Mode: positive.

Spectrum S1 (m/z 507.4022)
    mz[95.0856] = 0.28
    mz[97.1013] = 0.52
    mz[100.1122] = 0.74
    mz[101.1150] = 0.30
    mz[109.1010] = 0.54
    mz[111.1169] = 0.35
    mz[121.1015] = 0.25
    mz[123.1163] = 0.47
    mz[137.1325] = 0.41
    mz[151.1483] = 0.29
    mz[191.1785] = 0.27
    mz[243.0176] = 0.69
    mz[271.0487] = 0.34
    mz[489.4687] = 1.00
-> By mass alone: 151.1483 C11H19+, 137.1325 C10H17+, 123.1163 C9H15+, 121.1015 C9H13+, 111.1169 C8H15+, 109.1010 C8H13+, 100.1122 C6H14N+, 97.1013 C7H13+, 95.0856 C7H11+. Formula: undetermined. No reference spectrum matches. Retention time: 4740 s.

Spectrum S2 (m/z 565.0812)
    mz[95.0849] = 0.29 C7H11+
    mz[97.1010] = 0.32 C7H13+
    mz[100.1120] = 1.00 C6H14N+
    mz[109.1008] = 0.23 C8H13+
    mz[111.1171] = 0.27 C8H15+
    mz[123.1167] = 0.16 C9H15+
    mz[167.2144] = 0.16
    mz[195.0964] = 0.17
    mz[282.2801] = 0.35
    mz[309.3270] = 0.20
    mz[310.3099] = 0.25
    mz[311.0281] = 0.17
    mz[315.2975] = 0.16
    mz[462.3582] = 0.17
-> Best ion formula, uncertain: C16H27N2O16P2+. Retention time: 4738 s.
Possible structures for C16H26N2O16P2 [M+H]+ (probability): dTDP-D-glucose, Cc1cn(C2CC(O)C(COP(=O)(O)OP(=O)(O)OC3OC(CO)C(O)C(O)C3O)O2)c(=O)[nH]c1=O (0.14) | none of these (0.86)

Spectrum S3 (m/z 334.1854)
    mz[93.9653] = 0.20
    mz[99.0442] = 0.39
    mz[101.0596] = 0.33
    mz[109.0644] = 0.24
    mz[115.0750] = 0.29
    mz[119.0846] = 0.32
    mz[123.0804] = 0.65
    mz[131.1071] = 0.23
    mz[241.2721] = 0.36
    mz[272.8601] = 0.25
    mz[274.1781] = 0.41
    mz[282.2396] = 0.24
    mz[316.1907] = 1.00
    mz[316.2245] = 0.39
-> Mass differences fit C8H13NO5 to 131.1071. By mass alone: 131.1071 C7H15O2+, 123.0804 C8H11O+, 101.0596 C5H9O2+, 99.0442 C5H7O2+. Formula: undetermined. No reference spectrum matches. Retention time: 4734 s.

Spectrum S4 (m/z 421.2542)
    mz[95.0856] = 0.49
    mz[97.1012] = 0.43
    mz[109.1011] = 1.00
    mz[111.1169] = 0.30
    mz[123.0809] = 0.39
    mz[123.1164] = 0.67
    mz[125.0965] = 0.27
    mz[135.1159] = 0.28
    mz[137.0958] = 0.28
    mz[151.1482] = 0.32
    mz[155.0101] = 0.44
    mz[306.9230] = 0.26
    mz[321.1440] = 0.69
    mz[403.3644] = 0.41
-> By mass alone: 151.1482 C11H19+, 137.0958 C9H13O+, 125.0965 C8H13O+, 123.1164 C9H15+, 123.0809 C8H11O+, 111.1169 C8H15+, 109.1011 C8H13+, 97.1012 C7H13+, 95.0856 C7H11+. Formula: undetermined. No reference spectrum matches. Retention time: 4719 s.

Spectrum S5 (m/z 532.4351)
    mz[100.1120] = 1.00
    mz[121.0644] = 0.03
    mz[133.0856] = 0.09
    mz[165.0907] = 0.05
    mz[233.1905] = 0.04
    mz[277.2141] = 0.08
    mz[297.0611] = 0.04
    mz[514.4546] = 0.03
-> Tentative formulas, best first: C33H58NO4+ (51% of fragment height). Under C33H58NO4+: fragments: 233.1905 C16H25O+, 165.0907 C10H13O2+, 100.1120 C6H14N+. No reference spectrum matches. Retention time: 4726 s.

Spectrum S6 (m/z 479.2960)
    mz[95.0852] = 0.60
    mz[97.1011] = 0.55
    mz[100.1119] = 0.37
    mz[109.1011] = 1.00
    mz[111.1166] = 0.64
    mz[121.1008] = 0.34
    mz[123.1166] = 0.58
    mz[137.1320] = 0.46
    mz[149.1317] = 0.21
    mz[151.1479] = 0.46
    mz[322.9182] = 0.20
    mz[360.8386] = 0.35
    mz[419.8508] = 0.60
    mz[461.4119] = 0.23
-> By mass alone: 151.1479 C11H19+, 149.1317 C11H17+, 137.1320 C10H17+, 123.1166 C9H15+, 121.1008 C9H13+, 111.1166 C8H15+, 109.1011 C8H13+, 100.1119 C6H14N+, 97.1011 C7H13+, 95.0852 C7H11+. Formula: undetermined. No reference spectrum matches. Retention time: 4737 s.

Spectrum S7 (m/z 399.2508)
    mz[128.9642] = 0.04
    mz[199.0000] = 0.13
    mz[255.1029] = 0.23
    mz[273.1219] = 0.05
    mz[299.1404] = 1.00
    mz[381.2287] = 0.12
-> Composition C18H40O7P+; not identified further. This scan alone may not settle the call. Some main peaks are unassigned, so the spectrum may be mixed. Retention time: 4734 s.

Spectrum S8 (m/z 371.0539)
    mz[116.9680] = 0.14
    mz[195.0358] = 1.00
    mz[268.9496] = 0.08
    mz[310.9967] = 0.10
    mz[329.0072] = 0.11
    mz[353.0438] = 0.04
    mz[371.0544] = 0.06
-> Reads as metal adduct ion. This scan alone may not settle the call. Retention time: 4707 s.

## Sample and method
Organism or sample type: Mus musculus
Mass spectrometer: LTQ Orbitrap Velos Pro
Preparation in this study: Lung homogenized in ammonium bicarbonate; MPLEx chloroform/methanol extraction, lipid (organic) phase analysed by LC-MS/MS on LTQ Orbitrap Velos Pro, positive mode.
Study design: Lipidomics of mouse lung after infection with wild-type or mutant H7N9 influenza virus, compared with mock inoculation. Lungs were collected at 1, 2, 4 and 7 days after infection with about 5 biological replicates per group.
Method: lipidomics LC-MS/MS positive mode, LTQ Orbitrap Velos Pro
Time: 1 days
Material: lung
Project: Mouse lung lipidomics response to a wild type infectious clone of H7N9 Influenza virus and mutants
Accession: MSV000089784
